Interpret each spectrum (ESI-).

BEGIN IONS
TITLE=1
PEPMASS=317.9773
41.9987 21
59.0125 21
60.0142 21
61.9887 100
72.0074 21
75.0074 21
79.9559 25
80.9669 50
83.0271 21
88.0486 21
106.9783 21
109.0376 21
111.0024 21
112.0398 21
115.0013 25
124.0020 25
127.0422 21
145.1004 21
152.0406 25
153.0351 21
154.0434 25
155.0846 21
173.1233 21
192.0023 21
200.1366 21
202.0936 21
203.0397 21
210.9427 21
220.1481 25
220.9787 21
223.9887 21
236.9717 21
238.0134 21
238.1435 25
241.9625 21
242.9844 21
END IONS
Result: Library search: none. Formula: undetermined. Neutral losses: HPO3 to 238.0134. By mass alone: 83.0271 C3H3N2O-. Eluted at 320 s.

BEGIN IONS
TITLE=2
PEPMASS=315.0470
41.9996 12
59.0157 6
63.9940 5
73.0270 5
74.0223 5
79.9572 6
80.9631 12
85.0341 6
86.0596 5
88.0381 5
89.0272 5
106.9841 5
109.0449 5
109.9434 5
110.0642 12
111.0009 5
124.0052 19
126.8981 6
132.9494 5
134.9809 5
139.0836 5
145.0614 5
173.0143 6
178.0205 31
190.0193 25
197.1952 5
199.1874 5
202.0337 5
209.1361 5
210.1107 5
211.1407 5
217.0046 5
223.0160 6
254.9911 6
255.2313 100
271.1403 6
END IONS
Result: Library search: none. Formula: undetermined. By mass alone: 145.0614 C5H9N2O3-, 59.0157 C2H3O2-. Eluted at 320 s.

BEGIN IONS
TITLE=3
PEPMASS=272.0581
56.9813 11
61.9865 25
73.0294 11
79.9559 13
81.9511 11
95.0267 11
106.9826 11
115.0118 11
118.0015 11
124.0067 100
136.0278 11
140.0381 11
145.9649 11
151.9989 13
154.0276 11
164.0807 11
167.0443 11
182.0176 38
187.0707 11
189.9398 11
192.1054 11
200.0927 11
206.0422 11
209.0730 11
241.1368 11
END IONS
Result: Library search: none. Formula: undetermined. Neutral losses: SO3 to 192.1054. By mass alone: 73.0294 C3H5O2-. Eluted at 322 s.

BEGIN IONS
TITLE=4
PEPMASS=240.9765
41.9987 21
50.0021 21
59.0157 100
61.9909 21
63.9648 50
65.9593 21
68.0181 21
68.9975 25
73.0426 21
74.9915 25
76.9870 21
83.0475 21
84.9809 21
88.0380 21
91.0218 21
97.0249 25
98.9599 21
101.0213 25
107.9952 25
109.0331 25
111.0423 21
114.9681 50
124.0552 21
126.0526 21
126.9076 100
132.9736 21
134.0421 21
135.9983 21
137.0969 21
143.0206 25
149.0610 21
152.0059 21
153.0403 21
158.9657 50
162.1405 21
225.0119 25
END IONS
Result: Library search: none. Formula: undetermined. By mass alone: 59.0157 C2H3O2-. The spectrum may be mixed. Eluted at 323 s.

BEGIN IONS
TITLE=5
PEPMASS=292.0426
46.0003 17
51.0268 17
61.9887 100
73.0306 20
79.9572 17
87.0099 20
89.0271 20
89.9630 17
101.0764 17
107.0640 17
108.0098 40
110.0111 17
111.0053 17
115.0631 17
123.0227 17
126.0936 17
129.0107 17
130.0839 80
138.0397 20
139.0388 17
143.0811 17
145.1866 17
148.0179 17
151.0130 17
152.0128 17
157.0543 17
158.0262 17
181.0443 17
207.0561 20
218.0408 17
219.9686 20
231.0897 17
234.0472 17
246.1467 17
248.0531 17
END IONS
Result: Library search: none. Formula candidates: C10H15NO5PS- (score 0.10, explains 78%). By mass alone: 87.0099 C3H3O3-, 73.0306 C3H5O2-. Eluted at 323 s.

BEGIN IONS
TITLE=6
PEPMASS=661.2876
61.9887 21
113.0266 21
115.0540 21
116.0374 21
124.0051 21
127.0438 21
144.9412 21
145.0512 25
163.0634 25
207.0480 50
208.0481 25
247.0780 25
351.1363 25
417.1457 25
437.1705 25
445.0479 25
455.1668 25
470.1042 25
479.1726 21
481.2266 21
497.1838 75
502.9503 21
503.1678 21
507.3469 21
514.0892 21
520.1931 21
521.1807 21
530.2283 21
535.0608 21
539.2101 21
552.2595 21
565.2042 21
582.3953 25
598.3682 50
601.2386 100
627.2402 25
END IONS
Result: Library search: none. Formula: undetermined. Neutral losses: C6H12O6 to 481.2266. By mass alone: 113.0266 C5H5O3-. Commonly read as 113.0266 (hexuronic acid or hexose fragment), though other structures fit. Eluted at 323 s.

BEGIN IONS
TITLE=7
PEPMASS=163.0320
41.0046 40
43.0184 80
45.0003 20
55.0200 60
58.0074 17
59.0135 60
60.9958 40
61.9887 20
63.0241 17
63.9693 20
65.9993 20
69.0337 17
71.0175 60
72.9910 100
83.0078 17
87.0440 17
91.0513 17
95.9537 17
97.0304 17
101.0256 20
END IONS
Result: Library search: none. Formula: undetermined. Eluted at 323 s.

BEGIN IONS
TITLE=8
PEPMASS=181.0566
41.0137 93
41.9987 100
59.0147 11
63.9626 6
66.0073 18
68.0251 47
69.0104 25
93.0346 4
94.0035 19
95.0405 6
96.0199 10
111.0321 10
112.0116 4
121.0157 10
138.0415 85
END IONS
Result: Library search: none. Formula: undetermined. By mass alone: 59.0147 C2H3O2-. Eluted at 324 s.

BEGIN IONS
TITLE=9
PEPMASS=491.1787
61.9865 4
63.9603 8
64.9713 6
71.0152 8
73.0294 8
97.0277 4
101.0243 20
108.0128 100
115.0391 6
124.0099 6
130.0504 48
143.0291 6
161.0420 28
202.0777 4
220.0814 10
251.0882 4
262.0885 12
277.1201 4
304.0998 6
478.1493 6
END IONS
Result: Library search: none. Formula: undetermined. By mass alone: 73.0294 C3H5O2-, 71.0152 C3H3O2-. Eluted at 324 s.

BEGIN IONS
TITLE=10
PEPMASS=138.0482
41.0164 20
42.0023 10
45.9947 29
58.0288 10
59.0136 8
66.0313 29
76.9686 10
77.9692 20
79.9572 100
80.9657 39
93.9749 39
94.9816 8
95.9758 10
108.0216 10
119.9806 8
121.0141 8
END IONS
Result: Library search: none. Formula: undetermined. Eluted at 325 s.

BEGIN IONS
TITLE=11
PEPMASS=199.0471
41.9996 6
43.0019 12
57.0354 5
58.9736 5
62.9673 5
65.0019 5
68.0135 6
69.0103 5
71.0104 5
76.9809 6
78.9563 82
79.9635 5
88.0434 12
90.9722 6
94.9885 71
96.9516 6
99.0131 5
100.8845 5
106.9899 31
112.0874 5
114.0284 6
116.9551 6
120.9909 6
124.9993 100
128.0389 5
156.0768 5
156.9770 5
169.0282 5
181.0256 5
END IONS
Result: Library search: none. Formula: undetermined. By mass alone: 69.0103 C2HN2O-, 68.0135 C3H2NO-. Eluted at 325 s.

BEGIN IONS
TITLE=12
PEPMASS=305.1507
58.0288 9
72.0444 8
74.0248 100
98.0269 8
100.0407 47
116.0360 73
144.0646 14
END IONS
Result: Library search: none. Formula candidates: C16H21N2O4- (score 0.42, explains 87%). By mass alone: 116.0360 C4H6NO3-, 98.0269 C4H4NO2-, 74.0248 C2H4NO2-, 72.0444 C3H6NO-, 58.0288 C2H4NO-. Commonly read as 74.0248 (glycinate), though other structures fit. Eluted at 325 s.

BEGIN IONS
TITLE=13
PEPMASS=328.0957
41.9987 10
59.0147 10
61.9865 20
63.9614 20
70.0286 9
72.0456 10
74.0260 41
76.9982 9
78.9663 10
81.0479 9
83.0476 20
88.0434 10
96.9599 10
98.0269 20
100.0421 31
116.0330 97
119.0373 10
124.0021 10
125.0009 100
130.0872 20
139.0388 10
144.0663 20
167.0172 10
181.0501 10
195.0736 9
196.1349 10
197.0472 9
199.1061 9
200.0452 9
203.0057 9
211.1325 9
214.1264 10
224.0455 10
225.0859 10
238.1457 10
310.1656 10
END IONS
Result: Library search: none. Formula: undetermined. By mass alone: 100.0421 C4H6NO2-, 98.0269 C4H4NO2-, 81.0479 C4H5N2-, 74.0260 C2H4NO2-, 72.0456 C3H6NO-, 59.0147 C2H3O2-. Commonly read as 74.0260 (glycinate), though other structures fit. Eluted at 325 s.

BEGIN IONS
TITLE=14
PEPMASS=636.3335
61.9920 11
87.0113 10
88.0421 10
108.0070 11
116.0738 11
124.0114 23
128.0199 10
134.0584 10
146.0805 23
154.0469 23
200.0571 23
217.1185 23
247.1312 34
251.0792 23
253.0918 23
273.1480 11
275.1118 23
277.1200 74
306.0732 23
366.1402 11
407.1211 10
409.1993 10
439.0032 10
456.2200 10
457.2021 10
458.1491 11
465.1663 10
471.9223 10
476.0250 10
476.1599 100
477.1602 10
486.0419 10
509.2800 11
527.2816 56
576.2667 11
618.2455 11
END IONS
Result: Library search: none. Formula: undetermined. By mass alone: 116.0738 C5H10NO2-, 88.0421 C3H6NO2-. Eluted at 325 s.

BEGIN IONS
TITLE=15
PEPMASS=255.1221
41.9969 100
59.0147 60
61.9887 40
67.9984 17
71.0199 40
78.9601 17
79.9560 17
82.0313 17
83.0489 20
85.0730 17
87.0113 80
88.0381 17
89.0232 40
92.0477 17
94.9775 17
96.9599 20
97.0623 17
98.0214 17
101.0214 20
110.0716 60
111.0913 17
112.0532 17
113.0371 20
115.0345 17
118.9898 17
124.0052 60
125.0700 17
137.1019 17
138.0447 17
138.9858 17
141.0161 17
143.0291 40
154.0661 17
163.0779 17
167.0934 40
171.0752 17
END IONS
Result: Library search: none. Formula: undetermined. By mass alone: 82.0313 C4H4NO-, 59.0147 C2H3O2-. The spectrum may be mixed. Eluted at 326 s.

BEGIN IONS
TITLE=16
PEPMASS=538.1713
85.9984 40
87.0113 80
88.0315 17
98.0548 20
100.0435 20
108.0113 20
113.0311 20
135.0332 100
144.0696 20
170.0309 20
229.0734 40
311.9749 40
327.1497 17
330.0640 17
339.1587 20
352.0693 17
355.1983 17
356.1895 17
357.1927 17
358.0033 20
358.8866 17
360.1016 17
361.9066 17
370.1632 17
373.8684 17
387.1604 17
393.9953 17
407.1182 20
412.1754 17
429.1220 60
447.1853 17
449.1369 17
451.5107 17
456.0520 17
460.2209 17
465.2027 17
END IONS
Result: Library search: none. Formula candidates: C29H27F3N3O2S- (score 0.33, explains 92%). Eluted at 326 s.

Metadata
Source: Haliotis discus hannai
MS platform: ABI Sciex 5600 TripleTOF
Preparation in this study: Hepatopancreas of three pooled abalones ground in liquid nitrogen, extracted with methanol:acetonitrile:water 2:2:1, dried and reconstituted; HILIC UHPLC (BEH Amide) on TripleTOF 6600, positive and negative mode.
Method: negative ion mode, HILIC
Acclimation: 30 °C for 62 days
Material: hepatopancreas
Treatment: 31 °C acute heat for 3 hours
Sample metadata: heat exposure: group H exposure to 31°C for 3hours
Title: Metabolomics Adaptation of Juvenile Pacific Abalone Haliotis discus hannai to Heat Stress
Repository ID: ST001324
